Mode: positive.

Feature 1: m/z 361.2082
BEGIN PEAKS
(56.0498, 10) "C3H6N+"
(58.0655, 5) "C3H8N+"
(69.0701, 6) "C5H9+"
(70.0653, 16) "C4H8N+"
(72.0809, 22) "C4H10N+"
(74.0601, 41) "C3H8NO+"
(83.0604, 15) "C4H7N2+"
(84.0445, 23) "C4H6NO+"
(86.0965, 100) "C5H12N+"
(87.0554, 6) "C3H7N2O+"
(88.0394, 8) "C3H6NO2+"
(101.0710, 7) "C4H9N2O+"
(102.0551, 4) "C4H8NO2+"
(113.0708, 7) "C5H9N2O+"
(119.0819, 4)
(129.0658, 4)
(131.0819, 5) "C5H11N2O2+"
(132.1022, 30) "C6H14NO2+"
(140.0709, 11) "C7H10NO2+"
(143.1181, 4) "C7H15N2O+"
(159.0767, 10) "C6H11N2O3+"
(167.0818, 4)
(173.0922, 6) "C7H13N2O3+"
(184.1084, 11) "C8H14N3O2+"
(185.0925, 7) "C8H13N2O3+"
(189.1240, 4)
(203.1393, 6) "C9H19N2O3+"
(212.1033, 5) "C9H14N3O3+"
(215.1391, 15) "C10H19N2O3+"
(230.0784, 9)
(230.1138, 15) "C9H16N3O4+"
(233.1493, 6) "C10H21N2O4+"
(272.1608, 7) "C12H22N3O4+"
(298.1401, 4) "C13H20N3O5+"
(343.1971, 28) "C15H27N4O5+"
(361.2061, 4) "precursor"
END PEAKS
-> Tentatively Gln-Thr-Leu, CC(C)CC(NC(=O)C(NC(=O)C(N)CCC(N)=O)C(C)O)C(=O)O or a related isomer (C15H28N4O6, [M+H]+). Elutes at 105 s.
Structure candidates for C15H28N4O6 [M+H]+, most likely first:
  Gln-Thr-Leu, CC(C)CC(NC(=O)C(NC(=O)C(N)CCC(N)=O)C(C)O)C(=O)O, p=30%
  Gln-Thr-Ile, CCC(C)C(NC(=O)C(NC(=O)C(N)CCC(N)=O)C(C)O)C(=O)O, p=11%
  something else, p=59%

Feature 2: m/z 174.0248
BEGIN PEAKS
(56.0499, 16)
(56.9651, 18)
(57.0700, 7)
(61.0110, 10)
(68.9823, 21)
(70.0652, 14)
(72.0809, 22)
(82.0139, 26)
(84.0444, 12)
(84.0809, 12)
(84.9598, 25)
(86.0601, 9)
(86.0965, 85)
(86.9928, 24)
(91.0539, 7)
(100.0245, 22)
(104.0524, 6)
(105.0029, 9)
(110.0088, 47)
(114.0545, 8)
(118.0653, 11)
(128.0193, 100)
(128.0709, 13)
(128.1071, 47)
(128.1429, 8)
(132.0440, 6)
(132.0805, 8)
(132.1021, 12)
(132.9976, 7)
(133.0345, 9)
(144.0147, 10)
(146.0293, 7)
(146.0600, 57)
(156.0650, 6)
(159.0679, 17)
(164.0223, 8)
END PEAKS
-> Mass differences fit CH2O2 to 128.0193, CH2O2 + H2O to 110.0088, C2H2O3 to 100.0245. Elutes at 106 s.

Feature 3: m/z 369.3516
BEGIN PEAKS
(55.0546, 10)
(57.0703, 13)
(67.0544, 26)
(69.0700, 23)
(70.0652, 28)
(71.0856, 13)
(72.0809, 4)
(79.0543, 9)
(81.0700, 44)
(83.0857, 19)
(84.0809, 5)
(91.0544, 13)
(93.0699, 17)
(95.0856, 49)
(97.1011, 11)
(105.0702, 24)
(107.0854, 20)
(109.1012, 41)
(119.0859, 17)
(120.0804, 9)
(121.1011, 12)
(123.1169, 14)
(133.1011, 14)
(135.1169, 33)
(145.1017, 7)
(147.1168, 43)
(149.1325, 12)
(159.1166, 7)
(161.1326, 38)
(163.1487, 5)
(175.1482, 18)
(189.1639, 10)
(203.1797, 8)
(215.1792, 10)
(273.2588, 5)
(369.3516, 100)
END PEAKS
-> By mass alone: 163.1487 C12H19+, 161.1326 C12H17+, 159.1166 C12H15+, 149.1325 C11H17+, 147.1168 C11H15+, 145.1017 C11H13+, 135.1169 C10H15+, 133.1011 C10H13+, 123.1169 C9H15+, 121.1011 C9H13+, 120.0804 C8H10N+, 119.0859 C9H11+, 109.1012 C8H13+, 107.0854 C8H11+, 105.0702 C8H9+, 97.1011 C7H13+, 95.0856 C7H11+, 93.0699 C7H9+, 91.0544 C7H7+, 84.0809 C5H10N+, 83.0857 C6H11+, 81.0700 C6H9+, 79.0543 C6H7+, 72.0809 C4H10N+, 71.0856 C5H11+, 70.0652 C4H8N+, 69.0700 C5H9+, 67.0544 C5H7+, 57.0703 C4H9+, 55.0546 C4H7+. Elutes at 107 s.

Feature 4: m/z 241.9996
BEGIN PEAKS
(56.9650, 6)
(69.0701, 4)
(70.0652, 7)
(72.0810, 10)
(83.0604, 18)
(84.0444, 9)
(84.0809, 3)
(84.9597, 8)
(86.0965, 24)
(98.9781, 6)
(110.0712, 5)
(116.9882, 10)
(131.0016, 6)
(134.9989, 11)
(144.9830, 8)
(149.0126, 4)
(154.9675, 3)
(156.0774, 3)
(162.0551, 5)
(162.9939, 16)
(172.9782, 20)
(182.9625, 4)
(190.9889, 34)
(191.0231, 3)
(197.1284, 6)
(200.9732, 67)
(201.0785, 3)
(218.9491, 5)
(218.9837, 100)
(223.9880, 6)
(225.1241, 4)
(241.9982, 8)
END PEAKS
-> No annotation. Elutes at 108 s.

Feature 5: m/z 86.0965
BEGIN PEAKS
(53.0025, 1)
(56.0497, 1) "C3H6N+"
(56.9651, 7)
(57.0576, 3)
(58.0655, 3) "C3H8N+"
(66.0047, 1)
(68.0497, 1)
(69.0337, 4)
(69.0700, 19) "C5H9+"
(75.0098, 3)
(84.0152, 1)
(86.0965, 100) "precursor"
END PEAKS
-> C5H12N+; most likely C5H11N as [M+H]+. No structure assigned. Elutes at 109 s.

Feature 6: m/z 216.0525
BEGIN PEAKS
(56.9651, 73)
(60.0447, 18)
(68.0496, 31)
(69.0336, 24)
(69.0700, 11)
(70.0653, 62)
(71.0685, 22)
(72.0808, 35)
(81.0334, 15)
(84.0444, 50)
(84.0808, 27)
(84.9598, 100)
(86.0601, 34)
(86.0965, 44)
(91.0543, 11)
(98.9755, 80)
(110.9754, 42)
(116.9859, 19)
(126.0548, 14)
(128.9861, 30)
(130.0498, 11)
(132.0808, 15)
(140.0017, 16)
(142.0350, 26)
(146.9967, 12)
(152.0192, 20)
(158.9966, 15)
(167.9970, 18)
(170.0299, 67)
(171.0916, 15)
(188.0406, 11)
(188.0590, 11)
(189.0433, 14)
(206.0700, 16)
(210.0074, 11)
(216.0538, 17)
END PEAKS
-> By mass alone: 126.0548 C6H8NO2+, 86.0601 C4H8NO+, 84.0808 C5H10N+, 84.0444 C4H6NO+, 81.0334 C5H5O+, 72.0808 C4H10N+, 70.0653 C4H8N+, 69.0700 C5H9+, 69.0336 C4H5O+, 68.0496 C4H6N+, 60.0447 C2H6NO+. Elutes at 109 s.

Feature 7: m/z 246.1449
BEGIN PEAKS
(55.0546, 3)
(56.0498, 2)
(56.9651, 6)
(60.0446, 2)
(69.0700, 7) "C5H9+"
(70.0652, 13) "C4H8N+"
(72.0808, 13) "C4H10N+"
(84.0445, 8) "C4H6NO+"
(84.0809, 17) "C5H10N+"
(84.9597, 3)
(86.0965, 100) "C5H12N+"
(87.0554, 21) "C3H7N2O+"
(87.0997, 3)
(98.9755, 2)
(100.0757, 5) "C5H10NO+"
(107.0491, 3)
(115.0501, 15) "C4H7N2O2+"
(117.1021, 2)
(120.0808, 7) "C8H10N+"
(129.1024, 2)
(130.0652, 5) "C9H8N+"
(132.0806, 5) "C9H10N+"
(132.1020, 48) "C6H14NO2+"
(133.0347, 2)
(143.1177, 10) "C7H15N2O+"
(145.0841, 5)
(158.0829, 5)
(189.1234, 8) "C8H17N2O3+"
(200.0786, 3)
(212.0917, 2)
(222.9319, 10)
(228.0704, 6)
END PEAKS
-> Tentatively Gly-Gly-Leu, CC(C)CC(NC(=O)CNC(=O)CN)C(=O)O or a related isomer (C10H19N3O4, [M+H]+). Class: Carboxylic acids and derivatives. Elutes at 111 s.
Structure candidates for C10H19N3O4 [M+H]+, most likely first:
  Gly-Gly-Leu, CC(C)CC(NC(=O)CNC(=O)CN)C(=O)O, p=39%
  Gly-Gly-Ile, CCC(C)C(NC(=O)CNC(=O)CN)C(=O)O, p=6%
  something else, p=55%

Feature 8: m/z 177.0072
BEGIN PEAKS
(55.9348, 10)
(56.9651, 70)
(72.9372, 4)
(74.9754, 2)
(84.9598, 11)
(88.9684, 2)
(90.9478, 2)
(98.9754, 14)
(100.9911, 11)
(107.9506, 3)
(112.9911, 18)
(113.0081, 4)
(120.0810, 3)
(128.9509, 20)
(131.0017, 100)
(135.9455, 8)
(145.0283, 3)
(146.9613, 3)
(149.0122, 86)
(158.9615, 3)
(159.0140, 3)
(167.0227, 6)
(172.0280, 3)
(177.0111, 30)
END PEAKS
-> Likely inorganic or metal-containing ion. Elutes at 112 s.

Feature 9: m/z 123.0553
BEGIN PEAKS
(53.0390, 2) "C4H5+"
(67.0544, 1)
(78.0339, 2) "C5H4N+"
(80.0495, 23) "C5H6N+"
(81.0700, 1)
(82.0138, 4)
(95.0492, 12)
(96.0445, 6) "C5H6NO+"
(100.0244, 5)
(105.0449, 1)
(106.0288, 2) "C6H4NO+"
(123.0553, 100) "precursor"
END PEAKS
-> Tentatively Nicotinamide, NC(=O)c1cccnc1 or a related isomer (C6H6N2O, [M+H]+). Elutes at 113 s.
Structure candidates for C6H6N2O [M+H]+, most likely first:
  Nicotinamide, NC(=O)c1cccnc1, p=41%
  something else, p=59%

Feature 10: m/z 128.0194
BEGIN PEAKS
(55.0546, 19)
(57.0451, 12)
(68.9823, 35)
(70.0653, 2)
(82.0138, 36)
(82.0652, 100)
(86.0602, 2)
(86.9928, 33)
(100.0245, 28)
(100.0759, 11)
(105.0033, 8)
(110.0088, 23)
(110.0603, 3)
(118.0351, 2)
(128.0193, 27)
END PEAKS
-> Mass differences fit H2O to 110.0088, CO to 100.0245, CH2O2 to 82.0138. By mass alone: 57.0451 C2H5N2+. Elutes at 113 s.

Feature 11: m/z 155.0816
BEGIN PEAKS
(55.0546, 14) "C4H7+"
(56.0499, 5) "C3H6N+"
(56.9651, 7)
(57.0338, 4) "C3H5O+"
(57.0703, 5) "C4H9+"
(67.0544, 77) "C5H7+"
(70.0652, 32) "C4H8N+"
(71.0493, 5) "C4H7O+"
(72.0810, 4) "C4H10N+"
(72.9372, 37)
(73.0761, 4) "C3H9N2+"
(79.0544, 5) "C6H7+"
(81.0700, 20) "C6H9+"
(82.0652, 13) "C5H8N+"
(83.0856, 4) "C6H11+"
(84.0445, 8) "C4H6NO+"
(84.0808, 9) "C5H10N+"
(85.0397, 5) "C3H5N2O+"
(85.0647, 4) "C5H9O+"
(86.0965, 11)
(90.9477, 13)
(91.0542, 7)
(93.0698, 5)
(95.0492, 7) "C6H7O+"
(95.0856, 13)
(99.0918, 6) "C5H11N2+"
(109.0649, 7)
(109.1012, 27)
(110.0601, 6) "C6H8NO+"
(113.9638, 48)
(125.0187, 4)
(127.0866, 25) "C6H11N2O+"
(131.9743, 4)
(132.0133, 4)
(137.0707, 4) "C7H9N2O+"
(155.0815, 100) "precursor"
END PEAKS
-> Tentative composition C7H11N2O2+. Elutes at 113 s.

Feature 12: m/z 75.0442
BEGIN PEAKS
(56.9651, 73)
(57.0338, 100) "C3H5O+"
(58.0290, 8)
(58.0371, 5)
(58.0654, 6)
(60.5201, 3)
(63.0229, 2)
(72.0279, 12)
(75.0442, 9) "precursor"
END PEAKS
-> Composition C3H7O2+; not identified further. This ion alone may not settle the call. Elutes at 114 s.

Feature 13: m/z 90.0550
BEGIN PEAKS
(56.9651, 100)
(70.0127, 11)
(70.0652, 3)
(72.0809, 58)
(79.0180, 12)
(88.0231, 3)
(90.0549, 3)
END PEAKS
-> Composition C3H8NO2+; not identified further. Some main peaks are unassigned, so the spectrum may be mixed. Elutes at 116 s.

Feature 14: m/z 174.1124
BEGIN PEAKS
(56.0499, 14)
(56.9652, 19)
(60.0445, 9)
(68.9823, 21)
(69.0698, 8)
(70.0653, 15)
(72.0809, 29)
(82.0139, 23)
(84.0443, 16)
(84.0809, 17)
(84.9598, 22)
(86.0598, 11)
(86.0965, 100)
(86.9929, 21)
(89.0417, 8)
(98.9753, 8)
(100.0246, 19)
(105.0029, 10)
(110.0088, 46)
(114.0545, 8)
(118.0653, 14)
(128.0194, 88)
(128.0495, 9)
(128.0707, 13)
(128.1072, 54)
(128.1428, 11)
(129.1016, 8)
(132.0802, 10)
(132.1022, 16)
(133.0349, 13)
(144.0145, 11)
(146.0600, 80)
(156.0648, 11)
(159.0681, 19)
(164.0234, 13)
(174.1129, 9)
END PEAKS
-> C8H16NO3+; most likely C8H15NO3 as [M+H]+. No structure assigned. Elutes at 116 s.

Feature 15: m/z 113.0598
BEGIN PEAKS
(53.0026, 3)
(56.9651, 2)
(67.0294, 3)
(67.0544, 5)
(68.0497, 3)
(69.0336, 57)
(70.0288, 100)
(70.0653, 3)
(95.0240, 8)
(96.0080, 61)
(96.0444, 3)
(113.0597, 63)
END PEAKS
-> Tentative composition C6H9O2+. Possibly formed in the source. Elutes at 117 s.

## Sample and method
Organism: Mus musculus
Acquired on: Q Exactive
Sample: time: 89 days post infection; material: small intestine contents; treatment: Trypanosoma cruzi infection; method: C8 reverse phase, positive mode, Q Exactive ddMS2
Study: Mice GIMap Small-Intestine Positive
